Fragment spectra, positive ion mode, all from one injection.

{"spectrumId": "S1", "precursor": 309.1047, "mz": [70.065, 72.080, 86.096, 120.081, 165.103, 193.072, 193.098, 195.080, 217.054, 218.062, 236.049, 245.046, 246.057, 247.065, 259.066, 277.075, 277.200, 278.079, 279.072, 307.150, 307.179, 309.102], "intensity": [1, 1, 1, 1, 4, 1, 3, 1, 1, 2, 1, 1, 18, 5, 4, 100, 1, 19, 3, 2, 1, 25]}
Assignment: Candidate ion formulas, none certain: C13H17N4O3S+ (score 0.51, explains 72%). If right, neutral C13H16N4O3S, [M+H]+. Under C13H17N4O3S+: assigned ions: 277.075 C12H13N4O2S+, 247.065 C11H11N4OS+. Precursor loses CH4O to 277.075. Observed at 20.4 min.

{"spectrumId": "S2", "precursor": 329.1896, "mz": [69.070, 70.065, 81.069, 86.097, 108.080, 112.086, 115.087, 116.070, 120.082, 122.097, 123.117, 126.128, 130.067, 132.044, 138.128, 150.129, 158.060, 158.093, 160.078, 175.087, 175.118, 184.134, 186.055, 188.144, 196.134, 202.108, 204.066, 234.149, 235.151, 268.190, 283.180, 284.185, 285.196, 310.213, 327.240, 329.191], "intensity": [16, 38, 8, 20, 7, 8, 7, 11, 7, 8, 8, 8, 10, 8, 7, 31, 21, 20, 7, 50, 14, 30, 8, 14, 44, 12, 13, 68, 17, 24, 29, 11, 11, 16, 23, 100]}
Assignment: Candidate ion formulas, none certain: C19H25N2O3+ (score 0.70, explains 58%). If right, neutral C19H24N2O3, [M+H]+. Under C19H25N2O3+: fragments: 285.196 C18H25N2O+, 283.180 C18H23N2O+, 234.149 C14H20NO2+, 204.066 C11H10NO3+, 196.134 C11H18NO2+, 188.144 C13H18N+, 186.055 C11H8NO2+, 175.087 C10H11N2O+, 158.060 C10H8NO+, 150.129 C10H16N+, 138.128 C9H16N+, 132.044 C8H6NO+, 126.128 C8H16N+, 123.117 C9H15+, 122.097 C8H12N+, 116.070 C5H10NO2+, 115.087 C5H11N2O+, 108.080 C7H10N+, 86.097 C5H12N+, 81.069 C6H9+, 70.065 C4H8N+, 69.070 C5H9+. Precursor loses CO2 to 285.196, CH2O2 to 283.180. Observed at 20.3 min.

{"spectrumId": "S3", "precursor": 339.1949, "mz": [72.081, 111.044, 123.117, 180.102, 194.118, 195.121, 240.123, 241.127, 242.129, 339.191], "intensity": [1, 1, 1, 6, 31, 3, 100, 14, 2, 1], "ann": ["", "", "", "C10H14NO2+", "C11H16NO2+", "", "C12H18NO4+", "", "", "C17H27N2O5+ precursor"]}
Assignment: Ion formula probably C17H27N2O5+. This spectrum alone may not be enough to confirm it. Observed at 20.2 min.

{"spectrumId": "S4", "precursor": 798.4001, "mz": [70.065, 116.071, 233.129, 233.165, 234.132, 257.165, 261.124, 261.161, 262.127, 275.176, 279.134, 282.135, 285.160, 303.171, 304.174, 311.177, 339.170, 341.186, 358.213, 359.197, 360.199, 369.181, 376.187, 377.190, 378.193, 387.191, 388.195, 395.217, 400.223, 423.213, 484.245, 485.247, 489.271, 493.281, 521.276, 563.287], "intensity": [3, 3, 35, 3, 6, 2, 96, 2, 17, 9, 7, 3, 5, 17, 3, 2, 4, 4, 3, 18, 5, 6, 100, 25, 4, 11, 3, 2, 7, 2, 10, 3, 4, 2, 2, 3], "ann": ["", "", "C13H17N2O2+", "", "", "", "C14H17N2O3+", "", "", "C16H23N2O2+", "C14H19N2O4+", "", "C17H21N2O2+", "C17H23N2O3+", "", "", "C20H23N2O3+", "", "", "C20H27N2O4+", "", "C21H25N2O4+", "C19H26N3O5+", "", "", "C21H27N2O5+", "", "", "C22H30N3O4+", "", "C26H34N3O6+", "", "", "", "", ""]}
Assignment: C40H56N5O12+; most likely C40H55N5O12 as [M+H]+. No structure assigned. Observed at 20.0 min.
Candidates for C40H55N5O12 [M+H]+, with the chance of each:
CC(C)CC(NC(=O)C(Cc1ccccc1)NCC(=O)C(O)C(O)C(O)CO)C(=O)N1CCCC1C(=O)NC(Cc1ccc(O)cc1)C(=O)N1CCCC1C(=O)O (in silico), p=11%
none of these, p=89%

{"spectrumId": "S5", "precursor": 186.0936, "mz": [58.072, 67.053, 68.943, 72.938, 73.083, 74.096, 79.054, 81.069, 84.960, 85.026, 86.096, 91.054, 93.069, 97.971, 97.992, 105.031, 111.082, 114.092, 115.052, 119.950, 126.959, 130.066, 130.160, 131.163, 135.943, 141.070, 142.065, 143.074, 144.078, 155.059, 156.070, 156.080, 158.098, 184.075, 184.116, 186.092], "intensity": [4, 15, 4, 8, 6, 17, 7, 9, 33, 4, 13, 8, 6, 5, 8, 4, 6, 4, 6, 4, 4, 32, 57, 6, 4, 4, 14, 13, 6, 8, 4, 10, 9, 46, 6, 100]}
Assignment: Fragments with one fitting formula: 142.065 C10H8N+, 130.066 C9H8N+, 114.092 C6H12NO+, 86.096 C5H12N+, 81.069 C6H9+, 79.054 C6H7+, 74.096 C4H12N+. Often a marker: 130.066 (indole methylene); isomers are possible. Observed at 20.2 min.

{"spectrumId": "S6", "precursor": 558.2982, "mz": [70.065, 72.081, 86.096, 116.071, 120.080, 136.076, 155.082, 183.077, 183.149, 184.080, 199.110, 205.098, 211.108, 211.144, 213.160, 217.133, 227.104, 227.176, 229.118, 229.155, 230.158, 233.128, 245.128, 246.130, 263.138, 279.132, 286.178, 302.151, 303.154, 330.145, 337.224, 342.180, 344.180, 360.193, 455.270, 472.291], "intensity": [41, 5, 3, 3, 2, 2, 4, 19, 5, 2, 2, 1, 2, 2, 2, 4, 4, 2, 1, 100, 13, 3, 3, 2, 2, 2, 1, 13, 3, 6, 1, 1, 2, 2, 2, 2], "ann": ["C4H8N+", "C4H10N+", "", "", "", "", "", "C8H11N2O3+", "C10H19N2O+", "", "", "", "", "", "", "C13H17N2O+", "", "", "", "C11H21N2O3+", "", "", "", "", "", "", "", "C16H20N3O3+", "", "C17H20N3O4+", "", "", "", "", "", ""]}
Assignment: C28H40N5O7+; most likely C28H39N5O7 as [M+H]+. No structure assigned. Observed at 20.5 min.

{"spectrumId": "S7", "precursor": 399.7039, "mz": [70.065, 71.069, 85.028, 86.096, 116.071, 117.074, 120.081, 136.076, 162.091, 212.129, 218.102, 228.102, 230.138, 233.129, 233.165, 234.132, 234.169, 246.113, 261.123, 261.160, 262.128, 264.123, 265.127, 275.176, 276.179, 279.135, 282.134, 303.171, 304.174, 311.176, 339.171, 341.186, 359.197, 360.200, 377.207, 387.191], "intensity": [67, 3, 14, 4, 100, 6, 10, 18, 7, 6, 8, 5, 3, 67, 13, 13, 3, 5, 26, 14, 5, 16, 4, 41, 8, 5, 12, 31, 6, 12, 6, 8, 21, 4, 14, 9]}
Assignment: Fragments with one fitting formula: 136.076 C8H10NO+, 120.081 C8H10N+, 116.071 C5H10NO2+, 85.028 C4H5O2+, 70.065 C4H8N+. Often a marker: 136.076 (tyrosine immonium), 70.065 (proline immonium); isomers are possible. Observed at 20.1 min.

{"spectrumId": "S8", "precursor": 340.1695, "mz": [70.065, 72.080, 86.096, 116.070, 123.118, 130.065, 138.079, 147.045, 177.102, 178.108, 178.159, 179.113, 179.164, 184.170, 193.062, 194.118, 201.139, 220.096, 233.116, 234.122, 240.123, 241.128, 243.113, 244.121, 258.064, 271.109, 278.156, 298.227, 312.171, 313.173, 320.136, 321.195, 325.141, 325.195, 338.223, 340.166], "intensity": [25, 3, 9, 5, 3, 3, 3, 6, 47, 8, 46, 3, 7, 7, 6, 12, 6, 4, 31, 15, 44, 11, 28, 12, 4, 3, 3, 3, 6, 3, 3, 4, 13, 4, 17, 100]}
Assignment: Precursor loses CO to 312.171. Fragments with one fitting formula: 130.065 C9H8N+, 116.070 C5H10NO2+, 86.096 C5H12N+, 72.080 C4H10N+, 70.065 C4H8N+. Often a marker: 86.096 (leucine or isoleucine immonium), 70.065 (proline immonium); isomers are possible. Observed at 20.5 min.

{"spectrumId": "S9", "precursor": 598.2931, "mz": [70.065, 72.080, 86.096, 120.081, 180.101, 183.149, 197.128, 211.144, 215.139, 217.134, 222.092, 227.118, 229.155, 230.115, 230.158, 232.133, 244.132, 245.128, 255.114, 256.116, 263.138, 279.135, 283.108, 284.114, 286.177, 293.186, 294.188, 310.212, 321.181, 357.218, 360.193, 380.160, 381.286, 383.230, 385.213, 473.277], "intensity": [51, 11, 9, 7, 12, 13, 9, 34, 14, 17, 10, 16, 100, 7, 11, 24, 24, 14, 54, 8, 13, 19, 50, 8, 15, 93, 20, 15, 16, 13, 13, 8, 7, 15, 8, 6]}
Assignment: Fragments with one fitting formula: 120.081 C8H10N+, 86.096 C5H12N+, 70.065 C4H8N+. Often a marker: 70.065 (proline immonium); isomers are possible. Observed at 20.4 min.

{"spectrumId": "S10", "precursor": 319.2050, "mz": [70.065, 72.081, 86.096, 116.070, 120.081, 126.128, 174.128, 175.131, 192.139, 217.061, 220.133, 221.137, 222.140, 233.166, 277.133], "intensity": [4, 5, 1, 1, 5, 7, 20, 3, 1, 8, 100, 16, 1, 1, 3], "ann": ["", "C4H10N+", "", "", "C8H10N+", "C8H16N+", "C12H16N+", "", "", "", "C13H18NO2+", "", "", "", ""]}
Assignment: Ion formula probably C18H27N2O3+. Observed at 20.1 min.

{"spectrumId": "S11", "precursor": 380.1897, "mz": [70.065, 79.054, 86.097, 103.054, 104.058, 107.049, 131.049, 149.060, 186.127, 202.122, 214.124, 215.127, 215.154, 231.125, 232.134, 233.136, 234.140, 244.132, 334.181, 335.183, 350.177, 380.186], "intensity": [4, 2, 1, 6, 1, 6, 8, 1, 1, 1, 13, 2, 1, 1, 100, 16, 1, 1, 5, 2, 1, 57], "ann": ["", "", "", "C8H7+", "", "C7H7O+", "C9H7O+", "", "", "", "C14H16NO+", "", "", "", "C14H18NO2+", "", "", "", "C22H24NO2+", "", "", "C23H26NO4+ precursor"]}
Assignment: Ion formula probably C23H26NO4+. Observed at 20.4 min.

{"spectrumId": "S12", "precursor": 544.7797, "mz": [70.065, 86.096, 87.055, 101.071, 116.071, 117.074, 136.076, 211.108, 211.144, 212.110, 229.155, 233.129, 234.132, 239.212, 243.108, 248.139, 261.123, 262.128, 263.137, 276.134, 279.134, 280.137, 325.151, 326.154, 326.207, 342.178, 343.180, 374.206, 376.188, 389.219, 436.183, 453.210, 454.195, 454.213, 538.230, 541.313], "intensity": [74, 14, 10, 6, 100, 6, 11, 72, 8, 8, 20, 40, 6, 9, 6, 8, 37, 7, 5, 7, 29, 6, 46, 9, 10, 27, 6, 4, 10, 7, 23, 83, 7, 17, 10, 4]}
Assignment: Fragments with one fitting formula: 136.076 C8H10NO+, 116.071 C5H10NO2+, 101.071 C4H9N2O+, 87.055 C3H7N2O+, 86.096 C5H12N+, 70.065 C4H8N+. Often a marker: 70.065 (proline immonium); isomers are possible. Observed at 20.0 min.

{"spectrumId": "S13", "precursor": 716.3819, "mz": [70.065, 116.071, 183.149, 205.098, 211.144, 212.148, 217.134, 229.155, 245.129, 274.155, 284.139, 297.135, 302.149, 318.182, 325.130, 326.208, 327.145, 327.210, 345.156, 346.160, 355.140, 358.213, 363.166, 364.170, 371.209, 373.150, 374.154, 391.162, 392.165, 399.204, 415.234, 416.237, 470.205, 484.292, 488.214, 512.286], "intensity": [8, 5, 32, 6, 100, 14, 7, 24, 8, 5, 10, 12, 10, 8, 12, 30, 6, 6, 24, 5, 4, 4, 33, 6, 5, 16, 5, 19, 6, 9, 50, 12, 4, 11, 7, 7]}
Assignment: Candidate ion formulas, none certain: C37H54N3O11+ (score 0.15, explains 96%). Fragments with one fitting formula: 70.065 C4H8N+. Observed at 20.0 min.

{"spectrumId": "S14", "precursor": 285.2204, "mz": [69.070, 72.081, 84.081, 86.096, 103.055, 107.049, 126.128, 130.086, 131.048, 139.087, 140.143, 141.145, 186.149, 187.152, 188.154, 241.134], "intensity": [1, 13, 2, 6, 2, 2, 4, 5, 2, 4, 17, 2, 100, 11, 2, 2], "ann": ["", "C4H10N+", "", "C5H12N+", "", "", "", "C6H12NO2+", "", "", "C9H18N+", "", "C10H20NO2+", "", "", ""]}
Assignment: C15H29N2O3+; most likely C15H28N2O3 as [M+H]+. No structure assigned. Class: Carboxylic acids and derivatives. Observed at 20.5 min.

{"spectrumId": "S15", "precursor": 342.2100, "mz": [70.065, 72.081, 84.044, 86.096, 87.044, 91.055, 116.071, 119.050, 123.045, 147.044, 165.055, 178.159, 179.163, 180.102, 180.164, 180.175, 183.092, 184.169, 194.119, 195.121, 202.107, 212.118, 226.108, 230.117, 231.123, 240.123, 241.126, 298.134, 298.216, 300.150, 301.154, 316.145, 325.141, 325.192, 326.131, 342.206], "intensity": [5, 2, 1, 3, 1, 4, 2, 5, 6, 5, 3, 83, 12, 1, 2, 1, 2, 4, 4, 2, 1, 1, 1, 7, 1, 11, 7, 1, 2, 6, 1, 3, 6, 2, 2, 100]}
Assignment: Candidate ion formulas, none certain: C21H28NO3+ (score 0.59, explains 56%). If right, neutral C21H27NO3, [M+H]+. Under C21H28NO3+: assigned ions: 230.117 C14H16NO2+, 194.119 C11H16NO2+, 184.169 C11H22NO+, 178.159 C12H20N+, 147.044 C9H7O2+, 123.045 C7H7O2+, 119.050 C8H7O+, 91.055 C7H7+, 70.065 C4H8N+. Observed at 20.4 min.

{"spectrumId": "S16", "precursor": 1088.5530, "mz": [211.108, 227.103, 233.129, 261.124, 262.127, 279.134, 325.151, 342.177, 344.182, 345.186, 374.208, 376.187, 377.190, 378.192, 389.219, 436.183, 453.210, 454.212, 455.215, 489.271, 490.275, 521.276, 555.257, 572.284, 573.286, 583.250, 583.324, 600.278, 601.281, 602.284, 696.336, 713.362, 714.364, 715.367, 810.414, 926.498], "intensity": [1, 2, 8, 39, 7, 3, 3, 5, 13, 2, 4, 92, 21, 2, 2, 3, 39, 8, 1, 17, 5, 1, 2, 10, 3, 3, 1, 100, 35, 7, 2, 38, 17, 5, 1, 2], "ann": ["", "", "C13H17N2O2+", "C14H17N2O3+", "", "", "", "", "", "", "", "", "", "", "", "", "", "", "", "", "", "", "", "", "", "", "", "", "", "", "", "", "", "", "", ""]}
Assignment: Ion formula probably C53H74N11O14+. Observed at 20.0 min.

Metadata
Acquired on: maXis
Preparation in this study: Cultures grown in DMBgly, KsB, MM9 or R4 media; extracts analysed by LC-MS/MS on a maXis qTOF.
Run type: medium control
Medium: MM9
Study: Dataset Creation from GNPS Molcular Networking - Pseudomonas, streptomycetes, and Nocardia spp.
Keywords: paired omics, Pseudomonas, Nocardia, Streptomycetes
